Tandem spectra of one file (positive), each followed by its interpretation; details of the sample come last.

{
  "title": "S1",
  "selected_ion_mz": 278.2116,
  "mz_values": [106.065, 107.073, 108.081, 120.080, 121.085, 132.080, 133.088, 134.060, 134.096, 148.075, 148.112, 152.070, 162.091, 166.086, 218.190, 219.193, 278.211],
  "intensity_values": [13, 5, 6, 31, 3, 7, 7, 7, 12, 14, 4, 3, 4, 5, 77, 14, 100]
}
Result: Likely formula C17H27NO2 ([M+H]+, ion C17H28NO2+). Confidence 0.86. Observed at 13.0 min.
Peak assignments: m/z 278.211 C17H28NO2+ precursor; m/z 218.190 C15H24N+; m/z 166.086 C9H12NO2+; m/z 162.091 C10H12NO+; m/z 152.070 C8H10NO2+; m/z 148.112 C10H14N+; m/z 148.075 C9H10NO+; m/z 134.096 C9H12N+; m/z 134.060 C8H8NO+; m/z 132.080 C9H10N+; m/z 120.080 C8H10N+; m/z 108.081 C7H10N+; m/z 106.065 C7H8N+

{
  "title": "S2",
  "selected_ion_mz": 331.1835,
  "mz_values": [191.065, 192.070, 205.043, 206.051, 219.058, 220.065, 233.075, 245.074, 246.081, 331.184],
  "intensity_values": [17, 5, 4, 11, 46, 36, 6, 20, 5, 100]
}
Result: Ion formula probably C19H27N2OS+. Confidence 0.65. Observed at 17.4 min.
Peak assignments: m/z 331.184 C19H27N2OS+ precursor; m/z 245.074 C13H13N2OS+; m/z 233.075 C12H13N2OS+; m/z 219.058 C11H11N2OS+; m/z 206.051 C10H10N2OS+•; m/z 205.043 C10H9N2OS+

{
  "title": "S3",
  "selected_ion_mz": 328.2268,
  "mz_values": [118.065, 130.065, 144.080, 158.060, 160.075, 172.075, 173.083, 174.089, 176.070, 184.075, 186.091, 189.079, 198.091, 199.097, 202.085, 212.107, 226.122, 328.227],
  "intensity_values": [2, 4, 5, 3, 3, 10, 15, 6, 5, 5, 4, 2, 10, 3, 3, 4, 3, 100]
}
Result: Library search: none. Ranked ion formulas (unconfirmed): C21H30NO2+ (score 0.85, explains 70%). The first would be C21H29NO2 as [M+H]+. Assuming C21H30NO2+: peaks explained: 226.122 C15H16NO+, 212.107 C14H14NO+, 198.091 C13H12NO+, 186.091 C12H12NO+, 184.075 C12H10NO+, 176.070 C10H10NO2+, 172.075 C11H10NO+, 160.075 C10H10NO+, 158.060 C10H8NO+, 130.065 C9H8N+, 118.065 C8H8N+. Observed at 12.5 min.

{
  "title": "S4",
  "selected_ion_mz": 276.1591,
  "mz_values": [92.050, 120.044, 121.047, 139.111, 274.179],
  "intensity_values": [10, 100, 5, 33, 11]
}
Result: Ion formula probably C16H22NO3+. Confidence 0.51. Observed at 11.5 min.
Peak assignments: m/z 139.111 C9H15O+; m/z 120.044 C7H6NO+; m/z 92.050 C6H6N+

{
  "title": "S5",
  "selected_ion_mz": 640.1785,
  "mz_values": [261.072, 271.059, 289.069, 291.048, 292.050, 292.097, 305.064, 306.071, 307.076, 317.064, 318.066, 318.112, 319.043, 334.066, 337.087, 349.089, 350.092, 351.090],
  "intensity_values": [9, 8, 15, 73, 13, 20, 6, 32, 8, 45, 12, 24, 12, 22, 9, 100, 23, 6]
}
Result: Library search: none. Ranked ion formulas (unconfirmed): C33H31NNaO11+ (score 0.10, explains 97%). Observed at 13.7 min.

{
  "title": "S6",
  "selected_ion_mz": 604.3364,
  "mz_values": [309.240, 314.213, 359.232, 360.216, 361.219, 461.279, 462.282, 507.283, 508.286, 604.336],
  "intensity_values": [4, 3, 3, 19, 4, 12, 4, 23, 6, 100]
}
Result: Ion formula probably C33H47N3NaO6+. This ion alone may not settle the call. Confidence 0.78. Observed at 11.9 min.
Peak assignments: m/z 604.336 C33H47N3NaO6+ precursor; m/z 461.279 C29H37N2O3+; m/z 359.232 C21H31N2O3+; m/z 309.240 C17H34NaO3+

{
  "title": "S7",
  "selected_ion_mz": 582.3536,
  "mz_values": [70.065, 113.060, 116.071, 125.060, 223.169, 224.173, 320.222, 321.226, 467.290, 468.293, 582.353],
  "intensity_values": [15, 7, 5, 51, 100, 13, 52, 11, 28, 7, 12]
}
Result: Likely formula C33H47N3O6 ([M+H]+, ion C33H48N3O6+). Confidence 0.71. Observed at 11.9 min.
Peak assignments: m/z 582.353 C33H48N3O6+ precursor; m/z 467.290 C28H39N2O4+; m/z 320.222 C19H30NO3+; m/z 223.169 C14H23O2+; m/z 125.060 C7H9O2+; m/z 116.071 C5H10NO2+; m/z 113.060 C6H9O2+; m/z 70.065 C4H8N+

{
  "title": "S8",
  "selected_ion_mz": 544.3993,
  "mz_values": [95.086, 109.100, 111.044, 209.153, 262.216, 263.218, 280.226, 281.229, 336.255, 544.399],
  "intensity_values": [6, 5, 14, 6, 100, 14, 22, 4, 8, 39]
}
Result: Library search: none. No confident formula. By mass alone: 111.044 C6H7O2+, 95.086 C7H11+. Observed at 20.2 min.

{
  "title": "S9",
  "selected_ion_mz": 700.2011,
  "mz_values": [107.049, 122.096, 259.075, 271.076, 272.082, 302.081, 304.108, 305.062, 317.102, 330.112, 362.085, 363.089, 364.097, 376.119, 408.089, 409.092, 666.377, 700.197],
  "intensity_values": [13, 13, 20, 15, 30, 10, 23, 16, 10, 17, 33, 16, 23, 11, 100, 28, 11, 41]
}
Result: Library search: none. No confident formula. By mass alone: 122.096 C8H12N+. Observed at 12.2 min.

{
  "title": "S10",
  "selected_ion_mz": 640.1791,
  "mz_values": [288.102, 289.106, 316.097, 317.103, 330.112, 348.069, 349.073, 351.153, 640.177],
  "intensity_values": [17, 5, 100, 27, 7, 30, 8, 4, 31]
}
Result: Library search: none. Ranked ion formulas (unconfirmed): C35H30NO11+ (score 0.09, explains 100%). Observed at 12.6 min.

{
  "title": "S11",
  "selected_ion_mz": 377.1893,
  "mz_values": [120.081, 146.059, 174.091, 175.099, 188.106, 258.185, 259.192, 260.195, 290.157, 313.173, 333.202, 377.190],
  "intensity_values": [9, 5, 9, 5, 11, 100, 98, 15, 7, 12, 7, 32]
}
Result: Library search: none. Ranked ion formulas (unconfirmed): C20H29N2O3S+ (score 0.40, explains 72%). Precursor loses CH2O2 + H2O to 313.173. By mass alone: 120.081 C8H10N+. Observed at 12.2 min.

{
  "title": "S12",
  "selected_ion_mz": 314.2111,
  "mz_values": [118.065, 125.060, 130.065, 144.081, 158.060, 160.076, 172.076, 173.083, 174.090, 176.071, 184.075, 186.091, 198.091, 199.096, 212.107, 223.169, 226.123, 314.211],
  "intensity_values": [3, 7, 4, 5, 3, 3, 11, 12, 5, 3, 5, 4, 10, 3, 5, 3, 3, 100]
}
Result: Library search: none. No confident formula. By mass alone: 144.081 C10H10N+, 130.065 C9H8N+, 125.060 C7H9O2+, 118.065 C8H8N+. Observed at 11.7 min.

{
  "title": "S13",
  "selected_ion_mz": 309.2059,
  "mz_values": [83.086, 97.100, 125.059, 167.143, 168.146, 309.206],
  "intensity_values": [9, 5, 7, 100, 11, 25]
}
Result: Ion formula probably C18H29O4+. Confidence 0.54. Observed at 11.5 min.
Chance of each structure for C18H28O4 [M+H]+: 22% methyl 11-(3-hydroxyphenoxy)undecanoate, COC(=O)CCCCCCCCCCOc1cccc(O)c1; 5% 11-(2-methoxyphenoxy)undecanoic acid, COc1ccccc1OCCCCCCCCCCC(=O)O; 4% 11-(3-methoxyphenoxy)undecanoic acid, COc1cccc(OCCCCCCCCCCC(=O)O)c1; 69% other
Peak assignments: m/z 309.206 C18H29O4+ precursor; m/z 167.143 C11H19O+; m/z 125.059 C7H9O2+; m/z 83.086 C6H11+

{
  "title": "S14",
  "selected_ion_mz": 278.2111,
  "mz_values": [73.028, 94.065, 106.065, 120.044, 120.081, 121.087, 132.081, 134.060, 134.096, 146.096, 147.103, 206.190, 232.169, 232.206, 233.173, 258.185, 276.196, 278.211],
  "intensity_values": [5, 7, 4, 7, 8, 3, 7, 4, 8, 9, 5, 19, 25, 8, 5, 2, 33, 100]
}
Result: Likely formula C17H27NO2 ([M+H]+, ion C17H28NO2+). Confidence 0.92. Observed at 12.0 min.
Chance of each structure for C17H27NO2 [M+H]+: 6% CCCCCCCCNc1ccc(C(=O)CCO)cc1 (in silico); 4% 4-decyl-1-methylpyridin-1-ium-3-carboxylate, CCCCCCCCCCc1cc[n+](C)cc1C(=O)[O-]; 90% other
Peak assignments: m/z 278.211 C17H28NO2+ precursor; m/z 232.206 C16H26N+; m/z 232.169 C15H22NO+; m/z 206.190 C14H24N+; m/z 146.096 C10H12N+; m/z 134.096 C9H12N+; m/z 134.060 C8H8NO+; m/z 132.081 C9H10N+; m/z 120.081 C8H10N+; m/z 120.044 C7H6NO+; m/z 106.065 C7H8N+; m/z 94.065 C6H8N+; m/z 73.028 C3H5O2+

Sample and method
Organism or sample type: Burkholderia
Mass spectrometer: impact
Sample metadata: time: 24 h; strain: Burkholderia multivorans CF-1; medium: LB; extract: solid-phase extraction
Dataset: Burkholderia trimethoprim LB
Keywords: Burkholderia, Trimethoprim
Repository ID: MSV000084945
